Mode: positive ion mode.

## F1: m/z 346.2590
{102.128, 100} [C6H16N+]
{74.097, 52} [C4H12N+]
{60.082, 29} [C3H10N+]
{88.113, 18} [C5H14N+]
{85.102, 10} [C6H13+]
{113.060, 7} [C6H9O2+]
{97.065, 6} [C6H9O+]
{99.045, 6} [C5H7O2+]
{123.081, 3}
{101.060, 3}
{111.081, 3}
{125.060, 2}
Annotation: Best ion formula, uncertain: C18H36NO5+. The spectrum may be mixed. Elutes at 521 s. CE 30.

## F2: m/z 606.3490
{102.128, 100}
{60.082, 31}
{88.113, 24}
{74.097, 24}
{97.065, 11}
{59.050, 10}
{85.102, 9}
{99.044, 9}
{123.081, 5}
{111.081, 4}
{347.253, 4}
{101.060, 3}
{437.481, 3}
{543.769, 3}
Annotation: Small ions: 123.081 C8H11O+, 102.128 C6H16N+, 99.044 C5H7O2+, 97.065 C6H9O+, 88.113 C5H14N+, 85.102 C6H13+, 74.097 C4H12N+, 59.050 C3H7O+. Elutes at 527 s. CE 30.

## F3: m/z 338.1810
{60.082, 100}
{74.097, 61}
{102.128, 39}
{101.060, 34} [C5H9O2+]
{97.065, 34} [C6H9O+]
{99.044, 25} [C5H7O2+]
{88.113, 22}
{57.034, 13} [C3H5O+]
{111.081, 12} [C7H11O+]
{59.050, 10} [C3H7O+]
{71.050, 9} [C4H7O+]
{95.086, 8} [C7H11+]
{55.055, 7} [C4H7+]
{212.038, 6}
Annotation: Best ion formula, uncertain: C14H28NO8+. Elutes at 529 s. CE 30.

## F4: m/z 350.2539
{102.128, 100}
{60.082, 12}
{88.113, 12}
{74.097, 11}
{85.102, 10} [C6H13+]
{97.065, 5} [C6H9O+]
{101.060, 4} [C5H9O2+]
{99.045, 4}
{113.060, 3}
{55.055, 2}
{115.076, 2}
{109.065, 2}
{123.081, 2}
Annotation: Best ion formula, uncertain: C17H36NO6+. Elutes at 557 s. CE 30.

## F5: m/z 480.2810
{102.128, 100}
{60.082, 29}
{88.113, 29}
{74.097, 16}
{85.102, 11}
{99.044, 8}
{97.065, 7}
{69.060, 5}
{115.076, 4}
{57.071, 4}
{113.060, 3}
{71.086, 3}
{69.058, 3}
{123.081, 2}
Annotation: Formula candidates: C22H42NO10+ (score 0.73, explains 73%). Under C22H42NO10+: assigned ions: 99.044 C5H7O2+, 97.065 C6H9O+, 85.102 C6H13+. The spectrum may be mixed. Elutes at 576 s. CE 30.

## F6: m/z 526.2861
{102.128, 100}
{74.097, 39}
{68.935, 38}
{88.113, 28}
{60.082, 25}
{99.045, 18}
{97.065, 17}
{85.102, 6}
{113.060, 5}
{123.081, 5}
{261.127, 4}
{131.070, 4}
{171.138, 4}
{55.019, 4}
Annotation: Small ions: 113.060 C6H9O2+, 102.128 C6H16N+, 99.045 C5H7O2+, 97.065 C6H9O+, 88.113 C5H14N+, 85.102 C6H13+, 74.097 C4H12N+. Elutes at 597 s. CE 30.

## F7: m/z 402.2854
{102.128, 100} [C6H16N+]
{88.113, 14} [C5H14N+]
{74.097, 10} [C4H12N+]
{60.082, 9} [C3H10N+]
{85.102, 7} [C6H13+]
Annotation: Best ion formula, uncertain: C21H40NO6+. Elutes at 599 s. CE 30.

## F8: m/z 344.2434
{102.128, 100} [C6H16N+]
{88.113, 44} [C5H14N+]
{74.097, 30} [C4H12N+]
{60.082, 23} [C3H10N+]
{85.102, 8} [C6H13+]
{97.065, 2}
{99.045, 2}
{123.081, 2}
{98.985, 2}
Annotation: Best ion formula, uncertain: C18H34NO5+. Elutes at 599 s. CE 30.

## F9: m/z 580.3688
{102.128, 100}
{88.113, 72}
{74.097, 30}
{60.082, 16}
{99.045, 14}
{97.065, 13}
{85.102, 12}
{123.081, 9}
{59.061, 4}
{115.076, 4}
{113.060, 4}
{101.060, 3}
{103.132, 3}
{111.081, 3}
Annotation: Formula candidates: C28H54NO11+ (score 0.52, explains 80%). Under C28H54NO11+: assigned ions: 123.081 C8H11O+, 99.045 C5H7O2+, 97.065 C6H9O+, 85.102 C6H13+. Elutes at 608 s. CE 30.

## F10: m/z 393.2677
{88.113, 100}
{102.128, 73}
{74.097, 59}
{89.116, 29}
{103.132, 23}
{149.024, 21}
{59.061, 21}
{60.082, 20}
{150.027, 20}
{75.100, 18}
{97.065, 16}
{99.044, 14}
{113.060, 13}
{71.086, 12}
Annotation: Small ions: 113.060 C6H9O2+, 102.128 C6H16N+, 99.044 C5H7O2+, 97.065 C6H9O+, 88.113 C5H14N+, 74.097 C4H12N+, 71.086 C5H11+, 60.082 C3H10N+. Elutes at 613 s. CE 30.

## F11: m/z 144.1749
{144.175, 100} [C9H22N+ (precursor)]
{60.082, 21} [C3H10N+]
{85.102, 17} [C6H13+]
{57.071, 4} [C4H9+]
{102.128, 2} [C6H16N+]
{86.097, 2} [C5H12N+]
{53.003, 1}
{72.082, 1}
{74.097, 1}
{58.066, 1}
{121.966, 1}
Annotation: Best ion formula, uncertain: C9H22N+. This spectrum alone may not be enough to confirm it. Elutes at 615 s. CE 30.

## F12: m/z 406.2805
{102.128, 100} [C6H16N+]
{88.113, 17} [C5H14N+]
{60.082, 12} [C3H10N+]
{85.102, 9} [C6H13+]
{74.097, 5} [C4H12N+]
Annotation: Best ion formula, uncertain: C20H40NO7+. This ion alone may not settle the call. Elutes at 615 s. CE 30.

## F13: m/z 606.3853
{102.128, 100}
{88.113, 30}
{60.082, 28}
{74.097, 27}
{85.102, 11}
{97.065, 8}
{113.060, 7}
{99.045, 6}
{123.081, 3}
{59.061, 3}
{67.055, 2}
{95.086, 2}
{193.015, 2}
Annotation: Formula candidates: C30H56NO11+ (score 0.62, explains 70%). Under C30H56NO11+: peaks explained: 113.060 C6H9O2+, 99.045 C5H7O2+, 97.065 C6H9O+, 85.102 C6H13+. Elutes at 617 s. CE 30.

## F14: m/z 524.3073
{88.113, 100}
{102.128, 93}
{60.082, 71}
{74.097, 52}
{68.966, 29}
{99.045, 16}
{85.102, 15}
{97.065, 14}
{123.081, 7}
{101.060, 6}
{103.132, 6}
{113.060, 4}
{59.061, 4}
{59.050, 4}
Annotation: Small ions: 123.081 C8H11O+, 102.128 C6H16N+, 101.060 C5H9O2+, 99.045 C5H7O2+, 97.065 C6H9O+, 88.113 C5H14N+, 85.102 C6H13+, 74.097 C4H12N+. Elutes at 629 s. CE 30.

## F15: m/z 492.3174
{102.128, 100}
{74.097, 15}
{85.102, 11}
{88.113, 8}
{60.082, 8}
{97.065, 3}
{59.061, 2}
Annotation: Small ions: 102.128 C6H16N+, 88.113 C5H14N+, 85.102 C6H13+, 74.097 C4H12N+. Formula candidates: C24H46NO9+ (score 0.83, explains 80%). The spectrum may be mixed. Elutes at 637 s. CE 30.

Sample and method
Source: Homo sapiens
Instrument: Thermo Q Exactive Orbitrap
Run details: strain: MiaPaCa-2; material: pancreatic cancer cells; extract: methanol/MTBE/water lipid extraction (upper MTBE phase); chromatography: Reversed phase; Cadenza CD-C18 HPLC column (3.0 μm) 2.0 mm i.d. x 150 mm length (Imtakt, CD025)
Title: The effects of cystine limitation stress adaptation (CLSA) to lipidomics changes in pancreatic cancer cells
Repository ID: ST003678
